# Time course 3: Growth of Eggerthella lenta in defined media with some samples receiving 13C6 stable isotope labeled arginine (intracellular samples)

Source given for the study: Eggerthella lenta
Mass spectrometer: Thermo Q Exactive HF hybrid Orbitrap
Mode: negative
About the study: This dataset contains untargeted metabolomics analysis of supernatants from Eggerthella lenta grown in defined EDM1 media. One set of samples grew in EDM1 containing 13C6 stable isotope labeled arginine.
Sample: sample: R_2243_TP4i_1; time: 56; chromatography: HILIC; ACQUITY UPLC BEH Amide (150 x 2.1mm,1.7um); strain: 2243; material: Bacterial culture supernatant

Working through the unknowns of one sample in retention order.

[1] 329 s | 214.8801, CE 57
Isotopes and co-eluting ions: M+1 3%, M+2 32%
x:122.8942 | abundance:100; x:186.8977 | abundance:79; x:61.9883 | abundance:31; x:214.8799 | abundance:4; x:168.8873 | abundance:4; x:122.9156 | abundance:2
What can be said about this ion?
Reads as inorganic or metal-containing ion. Confidence 0.80.

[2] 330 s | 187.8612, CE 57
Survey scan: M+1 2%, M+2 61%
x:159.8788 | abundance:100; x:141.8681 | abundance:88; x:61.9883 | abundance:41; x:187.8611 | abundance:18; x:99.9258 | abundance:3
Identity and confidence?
Reads as inorganic or metal-containing ion. Confidence 0.80.

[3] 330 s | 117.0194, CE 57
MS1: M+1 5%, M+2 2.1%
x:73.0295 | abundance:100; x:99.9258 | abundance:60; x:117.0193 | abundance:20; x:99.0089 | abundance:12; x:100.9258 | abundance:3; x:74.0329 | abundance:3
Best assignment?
[M-H]- of C4H6O4, probably Succinic acid, O=C(O)CCC(=O)O. Confidence 0.75.
Assigned peaks: 117.0193: C4H5O4- (precursor); 99.0089: C4H3O3- loss of H2O; 73.0295: C3H5O2- loss of CO2
Ranked candidates for C4H6O4 [M-H]-: Succinic acid, O=C(O)CCC(=O)O: 0.75; none of these: 0.25

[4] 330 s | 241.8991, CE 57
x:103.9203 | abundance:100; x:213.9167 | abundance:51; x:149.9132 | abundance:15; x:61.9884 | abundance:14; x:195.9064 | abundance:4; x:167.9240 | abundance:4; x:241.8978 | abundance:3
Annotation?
Reads as inorganic or metal-containing ion. Confidence 0.80.

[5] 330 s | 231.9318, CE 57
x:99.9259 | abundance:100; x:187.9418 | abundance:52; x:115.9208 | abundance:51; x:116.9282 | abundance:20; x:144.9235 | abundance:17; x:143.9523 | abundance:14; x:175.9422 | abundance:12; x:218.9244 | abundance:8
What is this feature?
Reads as inorganic or metal-containing ion. Confidence 0.80.

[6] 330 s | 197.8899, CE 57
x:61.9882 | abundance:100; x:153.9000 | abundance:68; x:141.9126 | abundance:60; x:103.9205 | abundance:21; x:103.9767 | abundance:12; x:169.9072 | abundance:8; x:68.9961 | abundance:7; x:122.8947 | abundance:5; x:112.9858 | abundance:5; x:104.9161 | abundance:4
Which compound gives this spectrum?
Reads as inorganic or metal-containing ion. Confidence 0.80.

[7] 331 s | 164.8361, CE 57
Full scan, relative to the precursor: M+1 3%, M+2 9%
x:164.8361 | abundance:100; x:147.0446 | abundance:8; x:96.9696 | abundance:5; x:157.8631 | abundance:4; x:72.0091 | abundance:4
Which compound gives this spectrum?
Reads as inorganic or metal-containing ion. A better scan would help confirm this. Confidence 0.78.

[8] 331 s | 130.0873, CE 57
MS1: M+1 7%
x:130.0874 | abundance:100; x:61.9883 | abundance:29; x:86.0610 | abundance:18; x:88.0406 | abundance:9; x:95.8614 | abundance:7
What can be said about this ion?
Composition C6H12NO2-; not identified further.

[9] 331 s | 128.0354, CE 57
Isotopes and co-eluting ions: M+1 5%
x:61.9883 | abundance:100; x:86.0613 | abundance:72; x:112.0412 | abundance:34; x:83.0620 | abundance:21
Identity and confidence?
Composition C5H6NO3-; not identified further.

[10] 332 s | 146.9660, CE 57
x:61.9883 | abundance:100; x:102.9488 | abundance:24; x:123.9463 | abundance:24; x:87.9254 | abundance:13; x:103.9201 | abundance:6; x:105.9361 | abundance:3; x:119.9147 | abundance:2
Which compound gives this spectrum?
Reads as inorganic or metal-containing ion. Confidence 0.80. The spectrum may be mixed.

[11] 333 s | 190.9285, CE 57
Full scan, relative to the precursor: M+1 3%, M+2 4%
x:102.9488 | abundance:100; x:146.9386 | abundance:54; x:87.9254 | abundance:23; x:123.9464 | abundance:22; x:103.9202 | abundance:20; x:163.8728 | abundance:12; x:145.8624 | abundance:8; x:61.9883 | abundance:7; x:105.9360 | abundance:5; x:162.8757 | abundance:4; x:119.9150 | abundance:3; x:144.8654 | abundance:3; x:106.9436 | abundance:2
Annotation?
Reads as inorganic or metal-containing ion. Confidence 0.80.

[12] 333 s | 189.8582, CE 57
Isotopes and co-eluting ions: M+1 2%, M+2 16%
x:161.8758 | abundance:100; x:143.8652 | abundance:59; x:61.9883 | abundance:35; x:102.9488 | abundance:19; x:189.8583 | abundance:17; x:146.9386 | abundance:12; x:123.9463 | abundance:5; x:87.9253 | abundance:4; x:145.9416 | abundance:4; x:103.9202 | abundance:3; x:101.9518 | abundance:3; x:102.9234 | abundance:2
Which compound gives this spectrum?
Reads as inorganic or metal-containing ion. Confidence 0.80.

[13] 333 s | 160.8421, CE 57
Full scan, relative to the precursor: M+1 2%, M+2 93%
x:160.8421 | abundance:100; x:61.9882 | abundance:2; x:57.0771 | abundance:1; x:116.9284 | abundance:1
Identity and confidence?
Reads as inorganic or metal-containing ion. A better scan would help confirm this. Confidence 0.78.

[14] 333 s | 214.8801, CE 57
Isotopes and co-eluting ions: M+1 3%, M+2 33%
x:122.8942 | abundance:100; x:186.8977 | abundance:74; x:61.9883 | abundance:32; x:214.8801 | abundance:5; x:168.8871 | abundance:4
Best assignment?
Reads as inorganic or metal-containing ion. Confidence 0.80.

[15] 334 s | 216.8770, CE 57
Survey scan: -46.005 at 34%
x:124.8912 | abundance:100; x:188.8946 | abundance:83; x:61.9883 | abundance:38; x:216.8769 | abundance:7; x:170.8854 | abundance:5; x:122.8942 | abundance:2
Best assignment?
Reads as inorganic or metal-containing ion. Confidence 0.80.

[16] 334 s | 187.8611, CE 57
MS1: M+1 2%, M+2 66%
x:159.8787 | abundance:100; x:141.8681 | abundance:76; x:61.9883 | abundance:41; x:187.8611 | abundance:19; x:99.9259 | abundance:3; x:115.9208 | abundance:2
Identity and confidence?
Reads as inorganic or metal-containing ion. Confidence 0.80.

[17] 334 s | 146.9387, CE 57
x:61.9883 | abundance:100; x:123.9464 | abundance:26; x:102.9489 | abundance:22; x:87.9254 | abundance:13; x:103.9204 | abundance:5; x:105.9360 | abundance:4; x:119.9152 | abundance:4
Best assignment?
Reads as inorganic or metal-containing ion. Confidence 0.80. The spectrum may be mixed.

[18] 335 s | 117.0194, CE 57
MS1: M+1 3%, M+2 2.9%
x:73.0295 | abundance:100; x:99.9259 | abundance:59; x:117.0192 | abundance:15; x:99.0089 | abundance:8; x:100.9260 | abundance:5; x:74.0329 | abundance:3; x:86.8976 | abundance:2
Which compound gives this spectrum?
[M-H]- of C4H6O4, probably Succinic acid, O=C(O)CCC(=O)O. Confidence 0.75.
Assigned peaks: 117.0192: C4H5O4- (precursor); 99.0089: C4H3O3- loss of H2O; 73.0295: C3H5O2- loss of CO2
Ranked candidates for C4H6O4 [M-H]-: Succinic acid, O=C(O)CCC(=O)O: 0.75; none of these: 0.25

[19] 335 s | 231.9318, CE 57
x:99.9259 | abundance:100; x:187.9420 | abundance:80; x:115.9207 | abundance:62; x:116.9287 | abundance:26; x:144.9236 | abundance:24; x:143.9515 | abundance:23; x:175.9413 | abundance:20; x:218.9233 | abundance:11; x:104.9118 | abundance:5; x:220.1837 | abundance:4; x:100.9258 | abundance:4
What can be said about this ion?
Reads as inorganic or metal-containing ion. Confidence 0.80.

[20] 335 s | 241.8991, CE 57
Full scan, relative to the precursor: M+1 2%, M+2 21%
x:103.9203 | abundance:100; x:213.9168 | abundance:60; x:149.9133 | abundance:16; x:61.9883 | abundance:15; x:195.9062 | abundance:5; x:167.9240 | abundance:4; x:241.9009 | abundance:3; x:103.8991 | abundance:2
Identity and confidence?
Reads as inorganic or metal-containing ion. Confidence 0.80.

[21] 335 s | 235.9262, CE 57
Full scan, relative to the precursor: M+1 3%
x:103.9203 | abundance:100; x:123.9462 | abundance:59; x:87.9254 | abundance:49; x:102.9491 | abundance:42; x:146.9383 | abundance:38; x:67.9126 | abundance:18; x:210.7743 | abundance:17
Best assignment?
Reads as inorganic or metal-containing ion. Confidence 0.80.

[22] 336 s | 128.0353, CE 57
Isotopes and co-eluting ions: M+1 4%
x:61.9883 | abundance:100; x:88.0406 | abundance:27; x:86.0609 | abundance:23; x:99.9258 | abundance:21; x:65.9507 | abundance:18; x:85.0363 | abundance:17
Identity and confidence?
Ion formula probably C5H6NO3-. Confidence 0.81.

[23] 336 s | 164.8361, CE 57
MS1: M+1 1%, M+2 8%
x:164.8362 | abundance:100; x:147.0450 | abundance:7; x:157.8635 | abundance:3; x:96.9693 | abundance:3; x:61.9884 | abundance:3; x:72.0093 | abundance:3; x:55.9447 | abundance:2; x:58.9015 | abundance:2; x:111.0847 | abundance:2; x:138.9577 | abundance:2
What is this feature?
Reads as inorganic or metal-containing ion. A better scan would help confirm this. Confidence 0.78.

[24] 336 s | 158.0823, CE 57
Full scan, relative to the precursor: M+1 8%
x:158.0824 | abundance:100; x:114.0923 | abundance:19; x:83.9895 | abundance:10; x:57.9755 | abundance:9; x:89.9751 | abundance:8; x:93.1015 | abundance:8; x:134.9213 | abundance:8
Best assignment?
Ion formula probably C7H12NO3-.

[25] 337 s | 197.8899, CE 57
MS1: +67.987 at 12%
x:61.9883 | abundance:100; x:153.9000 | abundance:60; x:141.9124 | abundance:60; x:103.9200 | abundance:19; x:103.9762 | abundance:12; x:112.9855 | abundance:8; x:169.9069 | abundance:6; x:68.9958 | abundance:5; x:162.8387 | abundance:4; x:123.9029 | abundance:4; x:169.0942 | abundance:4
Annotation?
Reads as inorganic or metal-containing ion. Confidence 0.80.
